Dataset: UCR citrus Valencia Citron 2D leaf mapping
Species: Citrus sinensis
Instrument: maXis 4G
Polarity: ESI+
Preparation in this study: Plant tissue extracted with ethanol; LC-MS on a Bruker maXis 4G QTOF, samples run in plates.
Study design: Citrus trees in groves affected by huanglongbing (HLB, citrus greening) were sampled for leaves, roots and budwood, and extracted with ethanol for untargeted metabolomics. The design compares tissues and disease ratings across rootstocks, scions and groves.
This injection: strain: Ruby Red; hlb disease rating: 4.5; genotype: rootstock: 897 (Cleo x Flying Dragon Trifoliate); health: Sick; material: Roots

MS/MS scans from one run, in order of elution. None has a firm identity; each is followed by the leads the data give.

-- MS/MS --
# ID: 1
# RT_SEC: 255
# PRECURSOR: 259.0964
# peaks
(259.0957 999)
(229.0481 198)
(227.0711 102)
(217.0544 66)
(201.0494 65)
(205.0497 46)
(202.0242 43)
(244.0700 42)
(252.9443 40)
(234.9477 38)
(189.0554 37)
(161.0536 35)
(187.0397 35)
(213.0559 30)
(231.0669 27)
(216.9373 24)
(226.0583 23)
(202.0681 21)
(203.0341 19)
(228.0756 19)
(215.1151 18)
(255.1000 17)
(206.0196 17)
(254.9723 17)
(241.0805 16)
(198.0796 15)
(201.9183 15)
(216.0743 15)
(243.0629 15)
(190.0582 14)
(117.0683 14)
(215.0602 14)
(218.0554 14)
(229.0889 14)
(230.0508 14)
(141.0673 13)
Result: Likely formula C15H14O4 ([M+H]+, ion C15H15O4+). Estimated probability 0.86.
Possible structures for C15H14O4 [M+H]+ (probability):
- Xanthoxyletin, COc1c2c(cc3oc(=O)ccc13)OC(C)(C)C=C2 0.24
- 5-Methoxyseselin, COc1cc2c(c3oc(=O)ccc13)C=CC(C)(C)O2 0.07
- other 0.69
Peak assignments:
- 117.0683 = C9H9+ (C6H6O4 lost)
- 187.0397 = C11H7O3+ (C4H8O lost)
- 189.0554 = C11H9O3+ (C4H6O lost)
- 203.0341 = C11H7O4+ (C4H8 lost)
- 205.0497 = C11H9O4+ (C4H6 lost)
- 213.0559 = C13H9O3+ (C2H6O lost)
- 227.0711 = C14H11O3+ (CH4O lost)
- 229.0481 = C13H9O4+ (C2H6 lost)
- 231.0669 = C13H11O4+ (C2H4 lost)
- 243.0629 = C14H11O4+ (CH4 lost)
- 259.0957 = precursor

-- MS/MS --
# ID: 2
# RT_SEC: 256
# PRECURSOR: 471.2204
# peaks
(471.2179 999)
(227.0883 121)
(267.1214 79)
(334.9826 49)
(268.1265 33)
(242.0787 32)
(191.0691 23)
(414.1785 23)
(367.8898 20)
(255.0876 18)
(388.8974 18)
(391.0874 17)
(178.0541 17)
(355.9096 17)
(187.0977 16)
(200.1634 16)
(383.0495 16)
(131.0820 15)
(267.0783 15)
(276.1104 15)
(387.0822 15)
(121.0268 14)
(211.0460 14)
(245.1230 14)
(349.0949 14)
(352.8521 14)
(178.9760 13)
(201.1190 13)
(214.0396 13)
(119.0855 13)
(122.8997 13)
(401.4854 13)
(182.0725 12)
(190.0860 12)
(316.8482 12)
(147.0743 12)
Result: Likely formula C21H36O10 ([M+Na]+, ion C21H36NaO10+). A better scan would help confirm this. Estimated probability 0.92.
Peak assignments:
- 119.0855 = C9H11+
- 121.0268 = C5H6NaO2+
- 187.0977 = C9H15O4+
- 211.0460 = C6H11O8+
- 227.0883 = C9H16NaO5+
- 255.0876 = C12H15O6+
- 471.2179 = precursor

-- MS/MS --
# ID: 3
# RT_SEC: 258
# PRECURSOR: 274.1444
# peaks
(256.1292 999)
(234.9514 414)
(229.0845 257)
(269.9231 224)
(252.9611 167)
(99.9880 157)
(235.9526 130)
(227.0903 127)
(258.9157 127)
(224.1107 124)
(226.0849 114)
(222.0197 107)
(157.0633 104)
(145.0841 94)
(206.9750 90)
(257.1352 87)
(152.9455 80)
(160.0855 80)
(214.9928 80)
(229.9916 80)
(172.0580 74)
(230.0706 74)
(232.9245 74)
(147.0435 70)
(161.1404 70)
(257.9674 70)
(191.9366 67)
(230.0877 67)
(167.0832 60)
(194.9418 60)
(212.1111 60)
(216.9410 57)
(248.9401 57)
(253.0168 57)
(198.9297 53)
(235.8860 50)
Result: Tentative composition C16H20NO3+. Much of the strong signal is not assigned to this ion.

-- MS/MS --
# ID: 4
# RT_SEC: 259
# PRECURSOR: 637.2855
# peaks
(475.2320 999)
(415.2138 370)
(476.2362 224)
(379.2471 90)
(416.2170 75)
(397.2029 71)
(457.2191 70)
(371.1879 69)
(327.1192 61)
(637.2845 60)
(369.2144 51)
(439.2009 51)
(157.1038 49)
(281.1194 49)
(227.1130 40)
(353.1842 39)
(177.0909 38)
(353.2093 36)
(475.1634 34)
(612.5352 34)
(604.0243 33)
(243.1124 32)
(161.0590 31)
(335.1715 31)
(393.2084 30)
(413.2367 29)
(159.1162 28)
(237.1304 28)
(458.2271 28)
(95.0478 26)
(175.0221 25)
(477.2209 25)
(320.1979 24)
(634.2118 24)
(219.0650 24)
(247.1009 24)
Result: Likely formula C32H44O13 ([M+H]+, ion C32H45O13+). Estimated probability 0.89.
Peak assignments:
- 227.1130 = C8H19O7+
- 281.1194 = C18H17O3+
- 327.1192 = C26H15+
- 369.2144 = C16H33O9+
- 379.2471 = C22H35O5+
- 457.2191 = C26H33O7+ (C6H12O6 lost)
- 475.2320 = C26H35O8+ (C6H10O5 lost)
- 637.2845 = precursor

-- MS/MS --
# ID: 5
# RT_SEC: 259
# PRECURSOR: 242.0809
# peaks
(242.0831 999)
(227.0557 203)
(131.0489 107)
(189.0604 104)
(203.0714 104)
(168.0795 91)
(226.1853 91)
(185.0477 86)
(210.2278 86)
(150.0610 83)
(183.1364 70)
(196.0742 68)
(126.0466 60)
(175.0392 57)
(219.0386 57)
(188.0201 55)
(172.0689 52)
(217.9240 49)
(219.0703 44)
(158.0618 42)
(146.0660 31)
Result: Tentative composition C14H12NO3+. Estimated probability 0.73.
Peak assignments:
- 131.0489 = C9H7O+ (C5H5NO2 lost)
- 168.0795 = C12H10N+ (C2H2O3 lost)
- 175.0392 = C10H7O3+ (C4H5N lost)
- 196.0742 = C13H10NO+ (CH2O2 lost)
- 203.0714 = C12H11O3+ (C2HN lost)
- 242.0831 = precursor

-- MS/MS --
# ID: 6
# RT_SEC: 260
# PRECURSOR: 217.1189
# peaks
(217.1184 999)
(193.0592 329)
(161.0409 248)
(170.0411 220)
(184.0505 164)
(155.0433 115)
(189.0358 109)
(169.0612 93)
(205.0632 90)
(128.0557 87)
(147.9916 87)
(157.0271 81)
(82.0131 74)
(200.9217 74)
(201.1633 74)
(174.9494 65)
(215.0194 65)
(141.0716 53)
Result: Composition C12H18NaO2+; not identified further. Another ion of the same compound would help confirm this. Much of the strong signal is not assigned to this ion.

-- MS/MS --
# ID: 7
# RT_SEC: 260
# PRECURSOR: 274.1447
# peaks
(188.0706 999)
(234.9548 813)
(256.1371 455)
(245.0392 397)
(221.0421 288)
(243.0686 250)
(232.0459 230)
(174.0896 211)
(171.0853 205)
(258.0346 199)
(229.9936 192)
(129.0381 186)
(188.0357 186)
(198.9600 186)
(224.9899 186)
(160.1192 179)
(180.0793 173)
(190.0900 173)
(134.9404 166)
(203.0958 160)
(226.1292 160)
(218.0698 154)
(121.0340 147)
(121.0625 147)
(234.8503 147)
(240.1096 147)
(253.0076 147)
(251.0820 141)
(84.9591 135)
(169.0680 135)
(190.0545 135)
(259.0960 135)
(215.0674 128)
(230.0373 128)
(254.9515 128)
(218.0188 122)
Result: Composition C16H20NO3+; not identified further. A better scan would help confirm this. Much of the strong signal is not assigned to this ion.

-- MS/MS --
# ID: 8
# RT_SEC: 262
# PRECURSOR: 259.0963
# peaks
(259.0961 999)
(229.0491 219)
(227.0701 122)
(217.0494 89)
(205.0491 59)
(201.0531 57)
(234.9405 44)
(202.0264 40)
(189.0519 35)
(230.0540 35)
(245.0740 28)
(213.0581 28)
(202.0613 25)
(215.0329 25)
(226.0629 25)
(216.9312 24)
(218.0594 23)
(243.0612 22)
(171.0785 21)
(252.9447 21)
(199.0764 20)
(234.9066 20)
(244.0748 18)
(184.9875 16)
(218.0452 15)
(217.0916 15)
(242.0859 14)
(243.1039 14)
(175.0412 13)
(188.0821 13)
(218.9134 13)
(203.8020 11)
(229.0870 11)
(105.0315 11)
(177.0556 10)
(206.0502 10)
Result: Likely formula C15H14O4 ([M+H]+, ion C15H15O4+). Estimated probability 0.87.
Possible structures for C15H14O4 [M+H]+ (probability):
- Xanthoxyletin, COc1c2c(cc3oc(=O)ccc13)OC(C)(C)C=C2 0.24
- 5-Methoxyseselin, COc1cc2c(c3oc(=O)ccc13)C=CC(C)(C)O2 0.07
- other 0.69
Peak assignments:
- 177.0556 = C10H9O3+ (C5H6O lost)
- 199.0764 = C13H11O2+ (C2H4O2 lost)
- 201.0531 = C12H9O3+ (C3H6O lost)
- 205.0491 = C11H9O4+ (C4H6 lost)
- 215.0329 = C12H7O4+ (C3H8 lost)
- 217.0494 = C12H9O4+ (C3H6 lost)
- 227.0701 = C14H11O3+ (CH4O lost)
- 229.0491 = C13H9O4+ (C2H6 lost)
- 229.0870 = C14H13O3+ (CH2O lost)
- 259.0961 = precursor

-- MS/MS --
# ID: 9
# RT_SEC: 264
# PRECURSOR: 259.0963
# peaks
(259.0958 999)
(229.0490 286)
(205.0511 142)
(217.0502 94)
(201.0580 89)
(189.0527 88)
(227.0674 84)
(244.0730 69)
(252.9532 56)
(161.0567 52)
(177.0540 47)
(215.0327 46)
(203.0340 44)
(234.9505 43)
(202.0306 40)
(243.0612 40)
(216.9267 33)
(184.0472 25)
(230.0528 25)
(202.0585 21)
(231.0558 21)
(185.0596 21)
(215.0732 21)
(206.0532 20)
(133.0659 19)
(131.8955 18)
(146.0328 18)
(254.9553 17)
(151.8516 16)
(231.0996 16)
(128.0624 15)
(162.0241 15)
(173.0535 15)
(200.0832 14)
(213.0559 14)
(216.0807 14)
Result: Tentatively Xanthoxyletin, COc1c2c(cc3oc(=O)ccc13)OC(C)(C)C=C2 or a related isomer (C15H14O4, [M+H]+). A better scan would help confirm this. Estimated probability 0.64.
Possible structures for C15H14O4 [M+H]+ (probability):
- Xanthoxyletin, COc1c2c(cc3oc(=O)ccc13)OC(C)(C)C=C2 0.19
- 4-methoxy-8,8-dimethylpyrano[2,3-f]chromen-2-one, COc1cc(=O)oc2c3c(ccc12)OC(C)(C)C=C3 0.11
- 5-Methoxyseselin, COc1cc2c(c3oc(=O)ccc13)C=CC(C)(C)O2 0.05
- Alloxanthoxyletin, COc1cc2oc(=O)ccc2c2c1C=CC(C)(C)O2 0.05
- other 0.60
Peak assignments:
- 133.0659 = C9H9O+ (C6H6O3 lost)
- 177.0540 = C10H9O3+ (C5H6O lost)
- 185.0596 = C12H9O2+ (C3H6O2 lost)
- 189.0527 = C11H9O3+ (C4H6O lost)
- 203.0340 = C11H7O4+ (C4H8 lost)
- 205.0511 = C11H9O4+ (C4H6 lost)
- 213.0559 = C13H9O3+ (C2H6O lost)
- 215.0327 = C12H7O4+ (C3H8 lost)
- 217.0502 = C12H9O4+ (C3H6 lost)
- 229.0490 = C13H9O4+ (C2H6 lost)
- 231.0996 = C14H15O3+ (CO lost)
- 259.0958 = precursor

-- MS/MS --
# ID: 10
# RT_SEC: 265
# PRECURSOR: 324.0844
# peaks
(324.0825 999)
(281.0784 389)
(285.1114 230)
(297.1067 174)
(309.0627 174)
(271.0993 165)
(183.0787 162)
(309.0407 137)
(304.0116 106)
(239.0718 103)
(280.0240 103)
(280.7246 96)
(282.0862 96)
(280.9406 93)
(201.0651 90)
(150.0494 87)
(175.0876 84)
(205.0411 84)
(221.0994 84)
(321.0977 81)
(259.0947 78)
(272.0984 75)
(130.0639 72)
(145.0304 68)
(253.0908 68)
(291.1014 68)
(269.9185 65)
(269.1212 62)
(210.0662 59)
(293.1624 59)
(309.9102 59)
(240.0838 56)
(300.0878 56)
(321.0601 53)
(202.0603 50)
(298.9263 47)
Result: Composition C16H15NNaO5+; not identified further. Another ion of the same compound would help confirm this.

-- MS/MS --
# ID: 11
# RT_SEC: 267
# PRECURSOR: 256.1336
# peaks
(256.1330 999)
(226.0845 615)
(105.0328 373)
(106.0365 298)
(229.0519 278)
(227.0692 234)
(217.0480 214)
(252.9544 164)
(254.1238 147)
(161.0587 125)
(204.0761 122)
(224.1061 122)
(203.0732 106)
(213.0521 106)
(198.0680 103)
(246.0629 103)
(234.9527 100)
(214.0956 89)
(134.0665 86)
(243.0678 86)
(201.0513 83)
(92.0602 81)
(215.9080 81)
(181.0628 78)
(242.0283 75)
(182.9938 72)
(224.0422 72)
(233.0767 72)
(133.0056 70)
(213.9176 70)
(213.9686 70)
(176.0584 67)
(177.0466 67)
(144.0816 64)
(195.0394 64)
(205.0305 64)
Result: Tentative composition C16H18NO2+.

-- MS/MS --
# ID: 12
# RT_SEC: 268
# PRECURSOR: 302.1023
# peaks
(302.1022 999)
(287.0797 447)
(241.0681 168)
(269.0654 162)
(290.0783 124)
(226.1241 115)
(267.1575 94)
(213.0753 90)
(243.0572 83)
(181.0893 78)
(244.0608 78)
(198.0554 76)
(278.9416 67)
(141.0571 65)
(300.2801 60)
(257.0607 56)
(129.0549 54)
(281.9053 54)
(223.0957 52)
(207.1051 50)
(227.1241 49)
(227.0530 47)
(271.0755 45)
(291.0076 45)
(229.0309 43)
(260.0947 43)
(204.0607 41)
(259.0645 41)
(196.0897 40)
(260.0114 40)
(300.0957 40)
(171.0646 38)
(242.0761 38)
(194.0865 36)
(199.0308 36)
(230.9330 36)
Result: Composition C16H16NO5+; not identified further.

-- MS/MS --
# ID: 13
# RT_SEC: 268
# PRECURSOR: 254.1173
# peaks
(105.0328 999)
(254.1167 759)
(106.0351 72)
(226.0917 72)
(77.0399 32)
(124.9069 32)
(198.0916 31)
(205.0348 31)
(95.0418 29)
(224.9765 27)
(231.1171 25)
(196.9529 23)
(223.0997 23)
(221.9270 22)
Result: Tentative composition C16H16NO2+. A better scan would help confirm this. Estimated probability 0.81.
Peak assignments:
- 105.0328 = C7H5O+ (C9H11NO lost)
- 254.1167 = precursor

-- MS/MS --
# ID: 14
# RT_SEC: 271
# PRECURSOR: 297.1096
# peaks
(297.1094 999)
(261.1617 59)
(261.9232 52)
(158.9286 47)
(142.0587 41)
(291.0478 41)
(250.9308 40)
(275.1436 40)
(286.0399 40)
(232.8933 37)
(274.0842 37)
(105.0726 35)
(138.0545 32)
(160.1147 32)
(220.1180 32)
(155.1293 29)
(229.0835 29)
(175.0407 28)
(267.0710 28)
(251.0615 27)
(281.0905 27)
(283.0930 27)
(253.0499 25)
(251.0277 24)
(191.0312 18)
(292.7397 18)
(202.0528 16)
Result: Composition C16H18NaO4+; not identified further. Another ion of the same compound would help confirm this.

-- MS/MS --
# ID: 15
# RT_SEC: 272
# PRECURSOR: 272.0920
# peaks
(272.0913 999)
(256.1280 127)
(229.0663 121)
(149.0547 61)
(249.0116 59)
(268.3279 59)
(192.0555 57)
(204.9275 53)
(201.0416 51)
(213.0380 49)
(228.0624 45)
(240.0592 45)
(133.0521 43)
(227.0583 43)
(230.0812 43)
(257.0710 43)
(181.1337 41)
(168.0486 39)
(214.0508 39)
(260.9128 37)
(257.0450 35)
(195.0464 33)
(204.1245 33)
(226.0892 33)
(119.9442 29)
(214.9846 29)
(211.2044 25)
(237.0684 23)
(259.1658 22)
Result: Tentative composition C15H14NO4+. A better scan would help confirm this.

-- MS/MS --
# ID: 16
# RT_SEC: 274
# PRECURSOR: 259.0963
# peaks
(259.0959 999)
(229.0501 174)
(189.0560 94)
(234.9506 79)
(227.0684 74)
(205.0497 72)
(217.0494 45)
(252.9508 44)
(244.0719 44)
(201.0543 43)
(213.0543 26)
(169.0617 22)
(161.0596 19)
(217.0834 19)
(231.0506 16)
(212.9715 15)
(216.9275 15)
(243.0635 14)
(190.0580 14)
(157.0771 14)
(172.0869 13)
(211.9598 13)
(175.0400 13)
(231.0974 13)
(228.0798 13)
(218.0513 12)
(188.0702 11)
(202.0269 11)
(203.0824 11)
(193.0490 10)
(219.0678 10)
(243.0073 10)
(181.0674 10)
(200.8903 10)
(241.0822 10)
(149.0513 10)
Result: Likely formula C15H14O4 ([M+H]+, ion C15H15O4+). Estimated probability 0.88.
Possible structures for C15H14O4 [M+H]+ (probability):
- 5-Methoxyseselin, COc1cc2c(c3oc(=O)ccc13)C=CC(C)(C)O2 0.10
- 4-methoxy-8,8-dimethylpyrano[2,3-f]chromen-2-one, COc1cc(=O)oc2c3c(ccc12)OC(C)(C)C=C3 0.05
- Alloxanthoxyletin, COc1cc2oc(=O)ccc2c2c1C=CC(C)(C)O2 0.04
- other 0.81
Peak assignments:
- 161.0596 = C10H9O2+ (C5H6O2 lost)
- 175.0400 = C10H7O3+ (C5H8O lost)
- 189.0560 = C11H9O3+ (C4H6O lost)
- 193.0490 = C10H9O4+ (C5H6 lost)
- 201.0543 = C12H9O3+ (C3H6O lost)
- 205.0497 = C11H9O4+ (C4H6 lost)
- 213.0543 = C13H9O3+ (C2H6O lost)
- 217.0494 = C12H9O4+ (C3H6 lost)
- 227.0684 = C14H11O3+ (CH4O lost)
- 229.0501 = C13H9O4+ (C2H6 lost)
- 243.0635 = C14H11O4+ (CH4 lost)
- 259.0959 = precursor
